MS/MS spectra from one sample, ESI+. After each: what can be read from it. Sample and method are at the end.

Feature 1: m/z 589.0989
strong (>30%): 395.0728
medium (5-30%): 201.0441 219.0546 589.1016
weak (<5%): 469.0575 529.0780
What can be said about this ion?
Ranked ion formulas (unconfirmed): C18H25N2O20+ 0.16; C14H31NaO21P+ 0.14. Retention time: 732 s.

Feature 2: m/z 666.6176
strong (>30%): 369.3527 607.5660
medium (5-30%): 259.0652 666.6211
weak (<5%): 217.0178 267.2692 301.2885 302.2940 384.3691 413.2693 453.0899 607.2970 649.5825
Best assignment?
Best ion formula, uncertain: C45H80NO2+. Retention time: 663 s.

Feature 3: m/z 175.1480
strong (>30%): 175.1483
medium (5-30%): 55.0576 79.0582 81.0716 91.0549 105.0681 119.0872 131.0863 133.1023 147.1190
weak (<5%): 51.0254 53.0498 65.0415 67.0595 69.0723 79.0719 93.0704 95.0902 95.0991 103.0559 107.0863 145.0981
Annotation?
Best ion formula, uncertain: C13H19+. This spectrum alone may not be enough to confirm it. Retention time: 656 s.

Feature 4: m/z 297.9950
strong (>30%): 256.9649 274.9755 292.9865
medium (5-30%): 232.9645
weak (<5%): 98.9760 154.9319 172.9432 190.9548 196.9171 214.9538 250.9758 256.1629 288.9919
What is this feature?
Likely inorganic or metal-containing ion. Retention time: 814 s.

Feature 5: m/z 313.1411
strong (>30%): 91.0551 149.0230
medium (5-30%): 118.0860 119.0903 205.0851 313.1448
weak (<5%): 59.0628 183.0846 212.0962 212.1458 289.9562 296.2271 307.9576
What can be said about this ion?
Fragments with one fitting formula: 118.0860 C5H12NO2+, 91.0551 C7H7+. Retention time: 791 s.

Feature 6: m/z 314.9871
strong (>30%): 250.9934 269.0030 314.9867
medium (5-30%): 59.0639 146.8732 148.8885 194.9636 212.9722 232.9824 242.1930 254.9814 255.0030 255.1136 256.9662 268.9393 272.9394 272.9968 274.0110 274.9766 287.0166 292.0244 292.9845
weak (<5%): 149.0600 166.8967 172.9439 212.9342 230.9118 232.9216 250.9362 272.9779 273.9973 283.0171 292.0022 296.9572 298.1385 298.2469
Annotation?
Likely inorganic or metal-containing ion. Retention time: 825 s.

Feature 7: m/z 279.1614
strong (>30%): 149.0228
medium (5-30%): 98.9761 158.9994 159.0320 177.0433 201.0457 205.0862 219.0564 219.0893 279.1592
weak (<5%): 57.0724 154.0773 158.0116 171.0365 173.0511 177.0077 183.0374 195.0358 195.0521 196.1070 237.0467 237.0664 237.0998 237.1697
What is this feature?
Probably not a sample metabolite as such: calcium adduct ion, CaC10H27N2O4+. Retention time: 670 s.

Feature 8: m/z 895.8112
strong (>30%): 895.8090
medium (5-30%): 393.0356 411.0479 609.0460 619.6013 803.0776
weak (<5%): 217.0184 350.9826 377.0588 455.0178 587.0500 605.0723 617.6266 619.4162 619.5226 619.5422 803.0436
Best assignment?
The ion is C57H108NaO5+. This ion alone may not settle the call. Retention time: 675 s.

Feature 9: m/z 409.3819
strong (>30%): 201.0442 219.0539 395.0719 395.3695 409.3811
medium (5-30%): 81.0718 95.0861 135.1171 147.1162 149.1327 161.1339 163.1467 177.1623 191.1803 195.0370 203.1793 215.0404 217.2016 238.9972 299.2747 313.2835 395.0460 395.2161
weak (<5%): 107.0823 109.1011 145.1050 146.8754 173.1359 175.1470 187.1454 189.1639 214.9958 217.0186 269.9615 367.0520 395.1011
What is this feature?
Fragments with one fitting formula: 149.1327 C11H17+, 135.1171 C10H15+, 95.0861 C7H11+. Retention time: 662 s.

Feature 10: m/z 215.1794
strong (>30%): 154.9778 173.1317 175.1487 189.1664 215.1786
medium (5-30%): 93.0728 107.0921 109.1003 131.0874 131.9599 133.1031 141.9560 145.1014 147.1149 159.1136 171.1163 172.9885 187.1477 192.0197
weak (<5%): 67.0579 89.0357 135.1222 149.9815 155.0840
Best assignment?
Best ion formula, uncertain: C16H23+. Retention time: 657 s.

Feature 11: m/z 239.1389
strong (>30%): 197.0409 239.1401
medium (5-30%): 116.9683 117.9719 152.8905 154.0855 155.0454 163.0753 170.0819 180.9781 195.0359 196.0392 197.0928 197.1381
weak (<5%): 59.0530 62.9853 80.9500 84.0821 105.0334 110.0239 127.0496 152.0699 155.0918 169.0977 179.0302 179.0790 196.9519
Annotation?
Best ion formula, uncertain: C12H19N2O3+. This spectrum alone may not be enough to confirm it. Retention time: 705 s.

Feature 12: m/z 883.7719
strong (>30%): 883.7723 [C55H104NaO6+ precursor]
medium (5-30%): 577.5168 578.5225 579.5337 580.5375 605.5472 [C37H74NaO4+] 606.5536 879.8200
weak (<5%): 599.4966 627.5326 879.7320 880.9753
Identity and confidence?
The ion is C55H104NaO6+. Class: Glycerolipids. This ion alone may not settle the call. Retention time: 650 s.

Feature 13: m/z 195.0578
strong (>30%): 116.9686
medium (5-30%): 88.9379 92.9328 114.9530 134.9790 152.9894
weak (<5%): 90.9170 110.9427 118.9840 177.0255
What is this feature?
Likely inorganic or metal-containing ion. Retention time: 761 s.

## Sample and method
Source: Mus musculus
Treatment: western diet (maternal)
Method: QTOF positive mode
Material: plasma
Time: 10.3 months of age
Title: Metabolomics Workbench ST000779 - GNPS - Lipidomics pilot project for mice exposure to bisphenol A and high fat diets
Keywords: Metabolomics Workbench, ST000779, MS analysis
